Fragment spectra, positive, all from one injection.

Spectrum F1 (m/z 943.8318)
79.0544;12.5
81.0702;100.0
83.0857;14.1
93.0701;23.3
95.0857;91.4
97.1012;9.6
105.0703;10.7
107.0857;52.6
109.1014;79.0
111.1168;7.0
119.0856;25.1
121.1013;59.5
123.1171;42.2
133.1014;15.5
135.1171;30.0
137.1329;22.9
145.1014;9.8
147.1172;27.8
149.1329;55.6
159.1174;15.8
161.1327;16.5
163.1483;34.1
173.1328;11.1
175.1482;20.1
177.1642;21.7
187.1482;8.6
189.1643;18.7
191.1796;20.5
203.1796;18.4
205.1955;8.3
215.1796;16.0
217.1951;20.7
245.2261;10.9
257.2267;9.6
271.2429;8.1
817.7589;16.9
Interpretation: By mass alone: 173.1328 C13H17+, 163.1483 C12H19+, 161.1327 C12H17+, 159.1174 C12H15+, 149.1329 C11H17+, 147.1172 C11H15+, 145.1014 C11H13+, 137.1329 C10H17+, 135.1171 C10H15+, 133.1014 C10H13+, 123.1171 C9H15+, 119.0856 C9H11+, 111.1168 C8H15+, 109.1014 C8H13+, 107.0857 C8H11+, 105.0703 C8H9+, 97.1012 C7H13+, 95.0857 C7H11+, 93.0701 C7H9+, 83.0857 C6H11+, 81.0702 C6H9+, 79.0544 C6H7+. Retention 9.3 min.

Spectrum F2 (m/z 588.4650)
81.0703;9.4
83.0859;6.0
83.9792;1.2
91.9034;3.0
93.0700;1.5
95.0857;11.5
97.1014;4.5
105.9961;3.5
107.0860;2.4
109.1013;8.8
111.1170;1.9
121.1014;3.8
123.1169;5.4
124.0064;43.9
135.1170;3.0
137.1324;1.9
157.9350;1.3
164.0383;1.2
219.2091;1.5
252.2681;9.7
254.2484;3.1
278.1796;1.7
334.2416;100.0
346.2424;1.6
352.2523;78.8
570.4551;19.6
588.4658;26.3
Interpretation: [M+H]+ of C33H65NO5S; a weak lead is CCCCCCC=CCCCCCCCC(=O)NC(CS(=O)(=O)O)C(O)CCCCCCCCCCCCCC or something close to it. Retention 9.3 min.
Assigned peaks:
81.0703: C6H9+
83.0859: C6H11+
95.0857: C7H11+
97.1014: C7H13+
109.1013: C8H13+
123.1169: C9H15+
124.0064: C2H6NO3S+
252.2681: C17H34N+
334.2416: C17H36NO3S+
352.2523: C17H38NO4S+
570.4551: C33H64NO4S+ (loss of H2O)
588.4658: precursor
Ranked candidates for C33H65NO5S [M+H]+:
CCCCCCC=CCCCCCCCC(=O)NC(CS(=O)(=O)O)C(O)CCCCCCCCCCCCCC, p=58%
not listed, p=42%

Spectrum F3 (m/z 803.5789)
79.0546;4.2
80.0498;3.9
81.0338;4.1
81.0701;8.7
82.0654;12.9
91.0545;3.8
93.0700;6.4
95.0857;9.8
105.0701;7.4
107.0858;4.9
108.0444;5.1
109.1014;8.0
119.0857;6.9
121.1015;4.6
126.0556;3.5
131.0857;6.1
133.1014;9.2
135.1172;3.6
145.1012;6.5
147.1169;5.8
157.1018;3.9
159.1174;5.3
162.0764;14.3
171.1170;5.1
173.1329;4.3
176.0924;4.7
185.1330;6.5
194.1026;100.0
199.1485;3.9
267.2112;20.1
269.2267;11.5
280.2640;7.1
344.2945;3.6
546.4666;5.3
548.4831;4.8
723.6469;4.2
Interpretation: By mass alone: 171.1170 C13H15+, 159.1174 C12H15+, 147.1169 C11H15+, 145.1012 C11H13+, 133.1014 C10H13+, 131.0857 C10H11+, 119.0857 C9H11+, 109.1014 C8H13+, 108.0444 C6H6NO+, 105.0701 C8H9+, 95.0857 C7H11+, 93.0700 C7H9+, 82.0654 C5H8N+, 81.0701 C6H9+. Retention 9.3 min.

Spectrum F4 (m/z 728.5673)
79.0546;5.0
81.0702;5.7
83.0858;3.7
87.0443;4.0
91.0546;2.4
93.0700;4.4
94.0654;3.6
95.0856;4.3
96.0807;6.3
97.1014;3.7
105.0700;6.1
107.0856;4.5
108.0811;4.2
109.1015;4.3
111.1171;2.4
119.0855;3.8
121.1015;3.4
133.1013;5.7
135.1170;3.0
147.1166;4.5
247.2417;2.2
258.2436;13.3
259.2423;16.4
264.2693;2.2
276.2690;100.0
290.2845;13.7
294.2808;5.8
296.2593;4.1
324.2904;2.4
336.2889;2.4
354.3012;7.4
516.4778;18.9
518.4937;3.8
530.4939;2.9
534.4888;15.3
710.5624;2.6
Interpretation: Likely formula C41H77NO9 ([M+H]+, ion C41H78NO9+). Retention 9.4 min.
Assigned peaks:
79.0546: C6H7+
81.0702: C6H9+
87.0443: C4H7O2+
93.0700: C7H9+
95.0856: C7H11+
96.0807: C6H10N+
105.0700: C8H9+
107.0856: C8H11+
108.0811: C7H10N+
109.1015: C8H13+
133.1013: C10H13+
147.1166: C11H15+
258.2436: C15H32NO2+
259.2423: C19H31+
276.2690: C19H34N+
290.2845: C20H36N+
294.2808: C19H36NO+
296.2593: C18H34NO2+
354.3012: C21H40NO3+
516.4778: C34H62NO2+
534.4888: C34H64NO3+ (loss of C7H14O6)

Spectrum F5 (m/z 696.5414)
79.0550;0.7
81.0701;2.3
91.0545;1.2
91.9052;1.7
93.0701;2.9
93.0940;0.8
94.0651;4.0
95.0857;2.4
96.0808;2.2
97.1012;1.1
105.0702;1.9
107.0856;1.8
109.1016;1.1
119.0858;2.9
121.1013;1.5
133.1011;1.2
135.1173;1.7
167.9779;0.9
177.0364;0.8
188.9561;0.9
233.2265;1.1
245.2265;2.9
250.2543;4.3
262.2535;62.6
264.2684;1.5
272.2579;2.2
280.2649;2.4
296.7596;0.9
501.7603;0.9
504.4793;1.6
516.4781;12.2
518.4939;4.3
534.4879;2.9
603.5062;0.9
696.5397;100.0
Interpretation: Tentatively the lipid HexCer 34:3;O2 (C40H73NO8, [M+H]+). Retention 9.4 min.
Assigned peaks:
93.0701: C7H9+
94.0651: C6H8N+
119.0858: C9H11+
245.2265: C18H29+
250.2543: C17H32N+
262.2535: C18H32N+
516.4781: C34H62NO2+ (loss of C6H12O6)
518.4939: C34H64NO2+ (loss of C6H10O6)
534.4879: C34H64NO3+ (loss of C6H10O5)
696.5397: precursor

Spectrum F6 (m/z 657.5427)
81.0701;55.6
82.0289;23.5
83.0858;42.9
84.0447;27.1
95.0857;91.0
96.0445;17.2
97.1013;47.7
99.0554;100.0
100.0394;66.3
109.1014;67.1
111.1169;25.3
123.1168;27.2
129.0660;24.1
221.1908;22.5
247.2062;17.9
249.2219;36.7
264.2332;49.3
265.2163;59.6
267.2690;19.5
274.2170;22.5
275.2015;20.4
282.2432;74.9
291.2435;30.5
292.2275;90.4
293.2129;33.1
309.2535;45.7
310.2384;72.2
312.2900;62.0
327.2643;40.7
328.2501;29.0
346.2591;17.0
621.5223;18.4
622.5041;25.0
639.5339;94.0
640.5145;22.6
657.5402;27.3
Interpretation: Likely formula C37H72N2O7 ([M+H]+, ion C37H73N2O7+). Retention 9.4 min.
Assigned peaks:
81.0701: C6H9+
82.0289: C4H4NO+
83.0858: C6H11+
84.0447: C4H6NO+
95.0857: C7H11+
96.0445: C5H6NO+
97.1013: C7H13+
99.0554: C4H7N2O+
100.0394: C4H6NO2+
109.1014: C8H13+
111.1169: C8H15+
123.1168: C9H15+
129.0660: C5H9N2O2+
221.1908: C15H25O+
247.2062: C17H27O+
249.2219: C17H29O+
264.2332: C17H30NO+
265.2163: C17H29O2+
267.2690: C18H35O+
274.2170: C18H28NO+
275.2015: C18H27O2+
282.2432: C17H32NO2+
291.2435: C18H31N2O+
292.2275: C18H30NO2+
293.2129: C18H29O3+
309.2535: C18H33N2O2+
310.2384: C18H32NO3+
312.2900: C19H38NO2+
327.2643: C18H35N2O3+
328.2501: C18H34NO4+
346.2591: C18H36NO5+
621.5223: C37H69N2O5+ (loss of 2 H2O)
622.5041: C37H68NO6+ (loss of H2O + NH3)
639.5339: C37H71N2O6+ (loss of H2O)
640.5145: C37H70NO7+ (loss of NH3)
657.5402: precursor

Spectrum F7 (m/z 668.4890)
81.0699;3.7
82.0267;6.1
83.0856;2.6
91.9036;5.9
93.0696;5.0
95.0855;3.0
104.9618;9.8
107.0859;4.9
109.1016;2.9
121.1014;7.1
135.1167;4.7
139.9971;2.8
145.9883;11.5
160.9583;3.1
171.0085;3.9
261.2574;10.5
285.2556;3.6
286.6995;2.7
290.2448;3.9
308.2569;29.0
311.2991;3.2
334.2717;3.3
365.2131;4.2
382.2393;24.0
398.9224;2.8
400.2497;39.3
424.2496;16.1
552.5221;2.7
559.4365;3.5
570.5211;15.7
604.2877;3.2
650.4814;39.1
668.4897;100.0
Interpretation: Likely formula C36H71NO6S ([M+Na]+, ion C36H71NNaO6S+). This ion alone may not settle the call. Retention 9.5 min.
Assigned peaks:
81.0699: C6H9+
82.0267: C2H5NNaO+
83.0856: C6H11+
93.0696: C7H9+
95.0855: C7H11+
104.9618: H2NaO3S+
107.0859: C8H11+
109.1016: C8H13+
135.1167: C10H15+
145.9883: C2H5NNaO3S+
261.2574: C19H33+
290.2448: C17H33NNaO+
308.2569: C17H35NNaO2+
334.2717: C19H37NNaO2+
382.2393: C19H37NNaO3S+
400.2497: C19H39NNaO4S+
424.2496: C21H39NNaO4S+
570.5211: C36H69NNaO2+ (loss of H2O4S)
650.4814: C36H69NNaO5S+ (loss of H2O)
668.4897: precursor

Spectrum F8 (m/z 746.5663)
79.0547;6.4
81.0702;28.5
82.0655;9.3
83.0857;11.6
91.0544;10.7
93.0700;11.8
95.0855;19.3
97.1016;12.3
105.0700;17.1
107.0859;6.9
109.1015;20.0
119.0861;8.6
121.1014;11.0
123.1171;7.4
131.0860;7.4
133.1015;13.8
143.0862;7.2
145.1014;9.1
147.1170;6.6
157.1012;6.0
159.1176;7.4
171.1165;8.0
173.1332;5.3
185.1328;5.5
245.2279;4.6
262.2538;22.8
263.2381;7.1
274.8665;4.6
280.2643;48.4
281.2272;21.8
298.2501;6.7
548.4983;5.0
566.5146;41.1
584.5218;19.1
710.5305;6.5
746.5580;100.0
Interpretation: By mass alone: 173.1332 C13H17+, 171.1165 C13H15+, 159.1176 C12H15+, 157.1012 C12H13+, 147.1170 C11H15+, 145.1014 C11H13+, 143.0862 C11H11+, 133.1015 C10H13+, 131.0860 C10H11+, 123.1171 C9H15+, 119.0861 C9H11+, 109.1015 C8H13+, 107.0859 C8H11+, 105.0700 C8H9+, 97.1016 C7H13+, 95.0855 C7H11+, 93.0700 C7H9+, 91.0544 C7H7+, 83.0857 C6H11+, 82.0655 C5H8N+, 81.0702 C6H9+, 79.0547 C6H7+. Retention 9.5 min.

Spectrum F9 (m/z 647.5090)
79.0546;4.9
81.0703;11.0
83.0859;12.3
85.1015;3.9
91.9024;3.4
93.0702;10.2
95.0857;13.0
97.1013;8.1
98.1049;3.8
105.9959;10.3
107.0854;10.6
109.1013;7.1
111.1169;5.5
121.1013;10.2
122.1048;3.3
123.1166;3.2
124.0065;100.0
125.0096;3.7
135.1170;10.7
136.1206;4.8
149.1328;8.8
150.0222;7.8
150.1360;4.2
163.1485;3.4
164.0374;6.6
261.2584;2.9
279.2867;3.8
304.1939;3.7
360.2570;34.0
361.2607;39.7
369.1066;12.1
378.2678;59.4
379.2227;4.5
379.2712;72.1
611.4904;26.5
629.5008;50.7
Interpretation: Best ion formula, uncertain: C36H72NO6S+. What was isolated is the M+1 isotope of that ion. Retention 9.5 min.

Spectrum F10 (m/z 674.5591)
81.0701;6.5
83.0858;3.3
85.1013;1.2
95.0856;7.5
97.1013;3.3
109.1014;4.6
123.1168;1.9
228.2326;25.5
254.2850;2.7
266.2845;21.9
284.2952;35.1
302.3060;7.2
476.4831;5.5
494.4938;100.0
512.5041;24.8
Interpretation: Likely the lipid HexCer 32:0;O2 (C38H75NO8, [M+H]+). Retention 9.5 min.
Assigned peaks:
81.0701: C6H9+
95.0856: C7H11+
109.1014: C8H13+
228.2326: C14H30NO+
266.2845: C18H36N+
284.2952: C18H38NO+
302.3060: C18H40NO2+
476.4831: C32H62NO+ (loss of C6H14O7)
494.4938: C32H64NO2+ (loss of C6H12O6)
512.5041: C32H66NO3+ (loss of C6H10O5)

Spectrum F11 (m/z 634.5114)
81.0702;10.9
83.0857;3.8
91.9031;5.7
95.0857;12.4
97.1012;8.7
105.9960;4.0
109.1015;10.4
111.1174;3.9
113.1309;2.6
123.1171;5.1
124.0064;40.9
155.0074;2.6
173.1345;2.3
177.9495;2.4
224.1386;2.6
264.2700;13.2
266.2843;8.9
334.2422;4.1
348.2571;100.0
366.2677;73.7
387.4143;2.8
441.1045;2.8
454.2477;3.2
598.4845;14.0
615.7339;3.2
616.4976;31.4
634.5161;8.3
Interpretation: Best ion formula, uncertain: C35H72NO6S+. Retention 9.6 min.
Assigned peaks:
81.0702: C6H9+
95.0857: C7H11+
97.1012: C7H13+
105.9960: C2H4NO2S+
109.1015: C8H13+
123.1171: C9H15+
124.0064: C2H6NO3S+
264.2700: C18H34N+
266.2843: C18H36N+
334.2422: C17H36NO3S+
348.2571: C18H38NO3S+
366.2677: C18H40NO4S+
598.4845: C35H68NO4S+ (loss of 2 H2O)
616.4976: C35H70NO5S+ (loss of H2O)

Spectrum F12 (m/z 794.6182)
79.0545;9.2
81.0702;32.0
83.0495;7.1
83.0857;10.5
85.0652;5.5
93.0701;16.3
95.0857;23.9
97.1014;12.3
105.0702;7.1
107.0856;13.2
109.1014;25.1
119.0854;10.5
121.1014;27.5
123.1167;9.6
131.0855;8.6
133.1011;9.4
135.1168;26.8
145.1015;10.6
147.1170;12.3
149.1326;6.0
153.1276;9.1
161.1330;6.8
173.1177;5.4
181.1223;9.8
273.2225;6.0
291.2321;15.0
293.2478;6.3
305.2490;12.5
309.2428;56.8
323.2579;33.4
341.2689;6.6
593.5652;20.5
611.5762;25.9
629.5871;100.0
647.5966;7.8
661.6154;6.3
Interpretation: By mass alone: 173.1177 C9H17O3+, 161.1330 C12H17+, 153.1276 C10H17O+, 149.1326 C11H17+, 147.1170 C11H15+, 145.1015 C11H13+, 135.1168 C10H15+, 133.1011 C10H13+, 131.0855 C10H11+, 123.1167 C9H15+, 119.0854 C9H11+, 109.1014 C8H13+, 107.0856 C8H11+, 105.0702 C8H9+, 97.1014 C7H13+, 95.0857 C7H11+, 93.0701 C7H9+, 85.0652 C5H9O+, 83.0857 C6H11+, 83.0495 C5H7O+, 81.0702 C6H9+, 79.0545 C6H7+. Retention 9.7 min.

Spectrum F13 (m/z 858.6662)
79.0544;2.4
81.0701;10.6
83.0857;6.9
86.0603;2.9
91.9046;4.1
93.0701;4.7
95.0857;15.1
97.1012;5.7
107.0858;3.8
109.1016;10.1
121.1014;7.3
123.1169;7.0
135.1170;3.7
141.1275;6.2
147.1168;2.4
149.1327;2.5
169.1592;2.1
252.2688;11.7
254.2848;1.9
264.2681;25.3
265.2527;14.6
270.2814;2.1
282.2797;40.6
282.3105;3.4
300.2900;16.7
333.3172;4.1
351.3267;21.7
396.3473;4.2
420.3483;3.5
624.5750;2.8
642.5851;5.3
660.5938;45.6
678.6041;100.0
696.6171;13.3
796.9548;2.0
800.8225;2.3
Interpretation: Tentatively the lipid HexCer 42:2;O5 (C48H91NO11, [M+H]+). Retention 9.7 min.
Assigned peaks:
81.0701: C6H9+
83.0857: C6H11+
93.0701: C7H9+
95.0857: C7H11+
97.1012: C7H13+
109.1016: C8H13+
123.1169: C9H15+
141.1275: C9H17O+
252.2688: C17H34N+
264.2681: C18H34N+
265.2527: C18H33O+
282.2797: C18H36NO+
300.2900: C18H38NO2+
333.3172: C23H41O+
351.3267: C23H43O2+
396.3473: C24H46NO3+
660.5938: C42H78NO4+ (loss of C6H14O7)
678.6041: C42H80NO5+ (loss of C6H12O6)
696.6171: C42H82NO6+ (loss of C6H10O5)

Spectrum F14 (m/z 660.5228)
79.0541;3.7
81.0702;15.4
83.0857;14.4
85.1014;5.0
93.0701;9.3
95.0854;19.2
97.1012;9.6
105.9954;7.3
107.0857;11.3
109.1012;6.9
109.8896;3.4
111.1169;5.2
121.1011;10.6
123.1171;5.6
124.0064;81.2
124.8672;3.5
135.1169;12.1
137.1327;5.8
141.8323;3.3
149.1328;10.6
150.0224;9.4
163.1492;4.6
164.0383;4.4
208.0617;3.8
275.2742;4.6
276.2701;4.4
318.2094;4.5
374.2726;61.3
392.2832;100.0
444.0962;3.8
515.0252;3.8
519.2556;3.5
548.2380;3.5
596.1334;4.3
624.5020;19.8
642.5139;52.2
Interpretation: Best ion formula, uncertain: C37H74NO6S+. Retention 9.7 min.
Assigned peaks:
81.0702: C6H9+
83.0857: C6H11+
85.1014: C6H13+
93.0701: C7H9+
95.0854: C7H11+
97.1012: C7H13+
105.9954: C2H4NO2S+
107.0857: C8H11+
109.1012: C8H13+
111.1169: C8H15+
123.1171: C9H15+
124.0064: C2H6NO3S+
135.1169: C10H15+
137.1327: C10H17+
149.1328: C11H17+
150.0224: C4H8NO3S+
163.1492: C12H19+
164.0383: C5H10NO3S+
275.2742: C20H35+
276.2701: C19H34N+
318.2094: C16H32NO3S+
374.2726: C20H40NO3S+
392.2832: C20H42NO4S+
624.5020: C37H70NO4S+ (loss of 2 H2O)
642.5139: C37H72NO5S+ (loss of H2O)
Ranked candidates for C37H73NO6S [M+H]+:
CCCCCCCCCCCCCCCC=CC(O)C(CS(=O)(=O)O)NC(=O)C(O)CCCCCCCCCCCCCCC, p=9%
CC(C)CCCCCCCCCCCCC=CC(O)C(CS(=O)(=O)O)NC(=O)CC(O)CCCCCCCCCCCC(C)C (in silico), p=4%
not listed, p=87%

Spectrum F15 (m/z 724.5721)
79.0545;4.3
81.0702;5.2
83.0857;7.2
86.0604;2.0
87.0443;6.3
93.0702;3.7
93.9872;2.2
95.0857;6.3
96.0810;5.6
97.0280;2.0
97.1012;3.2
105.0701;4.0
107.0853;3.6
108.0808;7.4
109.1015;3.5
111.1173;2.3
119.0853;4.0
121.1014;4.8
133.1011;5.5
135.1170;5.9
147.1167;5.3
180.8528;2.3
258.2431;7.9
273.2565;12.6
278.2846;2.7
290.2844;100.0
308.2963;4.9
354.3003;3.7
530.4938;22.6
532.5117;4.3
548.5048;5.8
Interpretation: Likely formula C42H77NO8 ([M+H]+, ion C42H78NO8+). Likely class: Sphingolipids. Retention 9.7 min.
Assigned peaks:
79.0545: C6H7+
81.0702: C6H9+
83.0857: C6H11+
87.0443: C4H7O2+
95.0857: C7H11+
96.0810: C6H10N+
108.0808: C7H10N+
119.0853: C9H11+
133.1011: C10H13+
135.1170: C10H15+
147.1167: C11H15+
258.2431: C15H32NO2+
290.2844: C20H36N+
308.2963: C20H38NO+
530.4938: C35H64NO2+ (loss of C7H14O6)
532.5117: C35H66NO2+ (loss of C7H12O6)
548.5048: C35H66NO3+ (loss of C7H12O5)

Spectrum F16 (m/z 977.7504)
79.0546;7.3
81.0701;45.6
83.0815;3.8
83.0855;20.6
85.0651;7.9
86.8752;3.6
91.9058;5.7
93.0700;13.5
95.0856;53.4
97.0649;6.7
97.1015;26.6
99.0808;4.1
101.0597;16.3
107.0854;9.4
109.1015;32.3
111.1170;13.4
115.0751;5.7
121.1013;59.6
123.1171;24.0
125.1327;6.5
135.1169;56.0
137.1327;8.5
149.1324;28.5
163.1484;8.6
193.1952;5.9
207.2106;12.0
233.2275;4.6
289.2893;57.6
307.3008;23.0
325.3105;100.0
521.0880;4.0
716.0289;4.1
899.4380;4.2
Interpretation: Best ion formula, uncertain: C54H105O14+. Retention 9.8 min.
Assigned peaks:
79.0546: C6H7+
81.0701: C6H9+
83.0855: C6H11+
85.0651: C5H9O+
93.0700: C7H9+
95.0856: C7H11+
97.0649: C6H9O+
97.1015: C7H13+
99.0808: C6H11O+
101.0597: C5H9O2+
107.0854: C8H11+
109.1015: C8H13+
111.1170: C8H15+
115.0751: C6H11O2+
123.1171: C9H15+
125.1327: C9H17+
135.1169: C10H15+
137.1327: C10H17+
149.1324: C11H17+
163.1484: C12H19+
193.1952: C14H25+
207.2106: C15H27+
233.2275: C17H29+
289.2893: C21H37+
307.3008: C21H39O+
325.3105: C21H41O2+

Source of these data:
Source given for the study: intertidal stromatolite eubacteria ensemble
Instrument: Q Exactive
Preparation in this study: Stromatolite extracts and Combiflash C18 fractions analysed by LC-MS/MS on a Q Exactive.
Setting: intertidal pool
Project: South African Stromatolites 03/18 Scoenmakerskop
